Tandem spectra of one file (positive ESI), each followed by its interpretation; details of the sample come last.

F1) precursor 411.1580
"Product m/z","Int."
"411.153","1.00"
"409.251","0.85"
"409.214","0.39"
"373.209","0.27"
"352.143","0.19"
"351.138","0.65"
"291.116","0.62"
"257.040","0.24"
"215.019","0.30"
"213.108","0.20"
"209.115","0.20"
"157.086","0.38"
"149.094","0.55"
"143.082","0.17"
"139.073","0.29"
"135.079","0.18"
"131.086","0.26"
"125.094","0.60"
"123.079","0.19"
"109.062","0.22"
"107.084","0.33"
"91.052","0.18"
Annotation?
Neutral losses: C2H4O2 to 351.138. By mass alone: 131.086 C10H11+. Retention 266 s.

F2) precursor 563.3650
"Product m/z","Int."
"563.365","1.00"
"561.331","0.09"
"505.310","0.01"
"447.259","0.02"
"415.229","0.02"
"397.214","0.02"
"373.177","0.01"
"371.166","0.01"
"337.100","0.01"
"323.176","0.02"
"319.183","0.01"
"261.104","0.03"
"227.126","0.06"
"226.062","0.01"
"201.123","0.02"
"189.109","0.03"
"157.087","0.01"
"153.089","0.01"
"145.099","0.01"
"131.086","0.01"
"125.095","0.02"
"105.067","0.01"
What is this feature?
By mass alone: 131.086 C10H11+. Retention 319 s.

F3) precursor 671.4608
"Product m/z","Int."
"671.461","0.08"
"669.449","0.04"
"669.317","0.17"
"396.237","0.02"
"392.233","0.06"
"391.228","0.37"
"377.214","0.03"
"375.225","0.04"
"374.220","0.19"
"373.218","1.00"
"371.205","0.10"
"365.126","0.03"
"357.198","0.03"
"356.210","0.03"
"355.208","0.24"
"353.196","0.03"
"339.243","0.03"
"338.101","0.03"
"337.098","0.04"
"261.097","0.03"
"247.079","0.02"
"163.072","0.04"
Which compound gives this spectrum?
Formula candidates: C35H69NaO8P+ (score 0.32, explains 93%); C37H68O8P+ (score 0.13, explains 90%). Retention 376 s.

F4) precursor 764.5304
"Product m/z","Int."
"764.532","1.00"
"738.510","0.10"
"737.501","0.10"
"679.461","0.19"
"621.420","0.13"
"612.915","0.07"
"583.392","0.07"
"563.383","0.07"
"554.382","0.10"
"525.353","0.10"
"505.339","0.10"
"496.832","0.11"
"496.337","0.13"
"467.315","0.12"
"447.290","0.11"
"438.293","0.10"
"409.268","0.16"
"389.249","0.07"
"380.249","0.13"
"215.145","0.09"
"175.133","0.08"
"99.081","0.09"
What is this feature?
By mass alone: 99.081 C6H11O+. Retention 650 s.

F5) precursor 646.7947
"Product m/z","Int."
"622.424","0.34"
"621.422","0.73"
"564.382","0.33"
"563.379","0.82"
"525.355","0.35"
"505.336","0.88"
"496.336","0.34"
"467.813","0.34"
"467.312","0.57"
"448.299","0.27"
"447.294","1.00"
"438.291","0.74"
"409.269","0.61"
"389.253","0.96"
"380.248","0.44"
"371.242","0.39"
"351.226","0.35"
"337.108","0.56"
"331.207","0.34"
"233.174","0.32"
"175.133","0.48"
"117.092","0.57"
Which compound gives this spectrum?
By mass alone: 117.092 C6H13O2+. Retention 656 s.

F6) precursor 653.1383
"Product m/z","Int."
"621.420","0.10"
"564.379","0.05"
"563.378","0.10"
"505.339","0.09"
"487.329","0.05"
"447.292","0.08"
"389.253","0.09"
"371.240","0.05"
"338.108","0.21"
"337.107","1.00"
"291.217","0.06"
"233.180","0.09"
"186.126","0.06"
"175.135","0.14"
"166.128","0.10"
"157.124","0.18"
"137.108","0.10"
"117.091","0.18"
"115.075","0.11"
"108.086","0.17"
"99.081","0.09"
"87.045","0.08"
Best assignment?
Formula candidates: C29H31BrClN8O3+ (score 0.25, explains 77%); C28H31BrN8O4P+ (score 0.17, explains 77%). By mass alone: 137.108 C8H13N2+, 87.045 C4H7O2+. Retention 675 s.

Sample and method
Organism or sample type: Homo sapiens
Instrument: maXis
Study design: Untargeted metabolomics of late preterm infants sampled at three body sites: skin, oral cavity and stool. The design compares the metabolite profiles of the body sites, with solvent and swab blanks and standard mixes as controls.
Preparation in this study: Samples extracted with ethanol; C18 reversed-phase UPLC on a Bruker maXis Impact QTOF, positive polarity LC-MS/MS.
Clinical group: healthy late preterm infant
Material: oral cavity swab
Method: C18 RP-UPLC maXis Impact positive mode
Accession: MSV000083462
